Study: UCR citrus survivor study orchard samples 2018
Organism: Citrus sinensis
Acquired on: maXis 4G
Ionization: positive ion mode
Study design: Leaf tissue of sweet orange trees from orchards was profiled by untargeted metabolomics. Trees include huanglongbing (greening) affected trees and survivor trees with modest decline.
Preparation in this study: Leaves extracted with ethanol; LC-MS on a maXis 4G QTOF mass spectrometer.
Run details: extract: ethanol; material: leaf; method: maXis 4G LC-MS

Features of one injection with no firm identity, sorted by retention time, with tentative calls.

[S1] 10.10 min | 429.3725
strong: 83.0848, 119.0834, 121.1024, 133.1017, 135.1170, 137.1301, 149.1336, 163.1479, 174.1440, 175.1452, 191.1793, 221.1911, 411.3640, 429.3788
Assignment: By mass alone: 163.1479 C12H19+, 135.1170 C10H15+. Formula: undetermined. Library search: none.

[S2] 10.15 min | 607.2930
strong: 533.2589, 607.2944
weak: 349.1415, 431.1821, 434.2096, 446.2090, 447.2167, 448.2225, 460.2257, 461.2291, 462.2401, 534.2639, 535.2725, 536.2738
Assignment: C36H39N4O5+; most likely C36H38N4O5 as [M+H]+. No structure assigned. A better scan would help confirm this.
Peak assignments: 349.1415 C20H19N3O3+•; 431.1821 C25H25N3O4+•; 448.2225 C26H30N3O4+ loss of C10H9NO; 460.2257 C32H30NO2+ loss of C4H9N3O3; 461.2291 C27H31N3O4+•; 535.2725 C35H37NO4+•; 607.2944 precursor

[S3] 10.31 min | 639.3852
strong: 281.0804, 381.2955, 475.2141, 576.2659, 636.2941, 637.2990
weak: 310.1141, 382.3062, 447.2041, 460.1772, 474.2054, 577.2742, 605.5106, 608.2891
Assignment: Ion formula probably C36H56NaO8+. A better scan would help confirm this. Some main peaks are unassigned, so the spectrum may be mixed.

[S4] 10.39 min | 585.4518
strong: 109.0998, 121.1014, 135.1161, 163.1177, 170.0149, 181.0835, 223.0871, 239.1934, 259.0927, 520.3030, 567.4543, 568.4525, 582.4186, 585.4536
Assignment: Ion formula probably C37H61O5+. Some main peaks are unassigned, so the spectrum may be mixed.

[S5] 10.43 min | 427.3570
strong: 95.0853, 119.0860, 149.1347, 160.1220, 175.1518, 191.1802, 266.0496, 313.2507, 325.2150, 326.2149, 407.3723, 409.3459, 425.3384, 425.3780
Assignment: Neutral losses: H2O to 409.3459. By mass alone: 95.0853 C7H11+. Formula: undetermined. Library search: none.

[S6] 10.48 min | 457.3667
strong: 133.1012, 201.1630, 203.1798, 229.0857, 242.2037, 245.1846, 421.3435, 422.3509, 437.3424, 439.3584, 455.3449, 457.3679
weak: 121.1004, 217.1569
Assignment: Ion formula probably C30H49O3+.

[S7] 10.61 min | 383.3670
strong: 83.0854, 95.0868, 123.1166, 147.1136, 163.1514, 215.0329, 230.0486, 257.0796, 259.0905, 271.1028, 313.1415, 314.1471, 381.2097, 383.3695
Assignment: By mass alone: 123.1166 C9H15+, 83.0854 C6H11+. Formula: undetermined. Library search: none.

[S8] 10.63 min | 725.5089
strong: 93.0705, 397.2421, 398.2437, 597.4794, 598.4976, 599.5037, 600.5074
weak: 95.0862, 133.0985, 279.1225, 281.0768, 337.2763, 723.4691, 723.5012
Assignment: Ion formula probably C39H75NaO8P+.

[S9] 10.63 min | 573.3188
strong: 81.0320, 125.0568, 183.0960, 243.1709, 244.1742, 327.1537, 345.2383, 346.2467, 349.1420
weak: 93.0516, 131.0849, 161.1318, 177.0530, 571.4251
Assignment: By mass alone: 161.1318 C12H17+, 131.0849 C10H11+. Formula: undetermined. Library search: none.

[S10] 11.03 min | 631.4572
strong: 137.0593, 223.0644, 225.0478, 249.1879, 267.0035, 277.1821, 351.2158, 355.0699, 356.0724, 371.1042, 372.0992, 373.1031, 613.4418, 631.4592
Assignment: The ion is C38H63O7+. A better scan would help confirm this. Some main peaks are unassigned, so the spectrum may be mixed.

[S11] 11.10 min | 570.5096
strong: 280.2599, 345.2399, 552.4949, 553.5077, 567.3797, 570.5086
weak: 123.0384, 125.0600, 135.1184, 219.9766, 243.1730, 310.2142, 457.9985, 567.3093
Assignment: Ion formula probably C34H68NO5+. A better scan would help confirm this.

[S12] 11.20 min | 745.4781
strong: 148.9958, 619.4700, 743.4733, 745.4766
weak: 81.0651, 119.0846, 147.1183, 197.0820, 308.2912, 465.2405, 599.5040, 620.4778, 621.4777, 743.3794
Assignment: Ion formula probably C41H71NaO8P+. This ion alone may not settle the call.

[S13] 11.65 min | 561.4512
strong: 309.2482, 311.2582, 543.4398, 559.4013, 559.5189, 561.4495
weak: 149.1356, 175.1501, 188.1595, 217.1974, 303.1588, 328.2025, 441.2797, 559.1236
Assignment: Ion formula probably C35H61O5+.

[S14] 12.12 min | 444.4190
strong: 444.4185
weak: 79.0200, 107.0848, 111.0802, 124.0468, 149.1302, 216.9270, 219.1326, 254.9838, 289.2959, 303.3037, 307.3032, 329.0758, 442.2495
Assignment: Ion formula probably C30H54NO+. A better scan would help confirm this.

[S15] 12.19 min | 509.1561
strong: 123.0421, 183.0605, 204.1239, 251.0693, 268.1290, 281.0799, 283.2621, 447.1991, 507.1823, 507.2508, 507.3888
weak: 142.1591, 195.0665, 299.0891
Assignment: By mass alone: 142.1591 C9H20N+. Formula: undetermined. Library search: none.

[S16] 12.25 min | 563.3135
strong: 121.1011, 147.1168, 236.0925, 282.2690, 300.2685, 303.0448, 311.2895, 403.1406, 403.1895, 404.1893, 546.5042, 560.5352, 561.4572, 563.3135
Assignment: By mass alone: 147.1168 C11H15+, 121.1011 C9H13+. Formula: undetermined. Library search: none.

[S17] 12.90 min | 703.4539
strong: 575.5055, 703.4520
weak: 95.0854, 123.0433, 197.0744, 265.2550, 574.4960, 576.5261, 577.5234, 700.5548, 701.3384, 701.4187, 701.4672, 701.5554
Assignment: By mass alone: 95.0854 C7H11+. Formula: undetermined. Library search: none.

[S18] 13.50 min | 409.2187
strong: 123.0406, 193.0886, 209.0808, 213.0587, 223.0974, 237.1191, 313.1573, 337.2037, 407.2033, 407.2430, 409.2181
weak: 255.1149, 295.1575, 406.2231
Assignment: Formula: undetermined. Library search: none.

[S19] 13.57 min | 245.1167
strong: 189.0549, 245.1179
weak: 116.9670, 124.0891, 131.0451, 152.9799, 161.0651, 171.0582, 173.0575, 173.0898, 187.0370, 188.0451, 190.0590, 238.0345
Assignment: Ion formula probably C15H17O3+.

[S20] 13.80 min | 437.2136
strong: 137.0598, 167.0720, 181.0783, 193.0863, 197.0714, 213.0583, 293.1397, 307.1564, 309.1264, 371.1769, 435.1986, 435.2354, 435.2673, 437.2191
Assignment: By mass alone: 137.0598 C8H9O2+. Formula: undetermined. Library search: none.

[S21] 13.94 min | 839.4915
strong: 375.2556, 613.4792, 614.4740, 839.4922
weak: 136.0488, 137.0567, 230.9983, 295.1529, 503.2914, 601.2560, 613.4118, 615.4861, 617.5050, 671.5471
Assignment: Ion formula probably C46H72NaO12+.
Peak assignments: 137.0567 C6H10NaO2+; 230.9983 C4H7O11+; 295.1529 C16H23O5+; 613.4792 C37H66NaO5+; 839.4922 precursor

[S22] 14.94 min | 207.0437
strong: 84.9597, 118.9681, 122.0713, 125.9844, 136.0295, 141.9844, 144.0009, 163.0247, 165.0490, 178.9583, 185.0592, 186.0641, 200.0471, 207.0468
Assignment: Formula: undetermined. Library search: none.

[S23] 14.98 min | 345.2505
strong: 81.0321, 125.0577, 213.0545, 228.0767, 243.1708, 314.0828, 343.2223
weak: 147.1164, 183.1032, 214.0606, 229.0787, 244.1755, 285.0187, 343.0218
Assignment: By mass alone: 147.1164 C11H15+. Formula: undetermined. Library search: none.
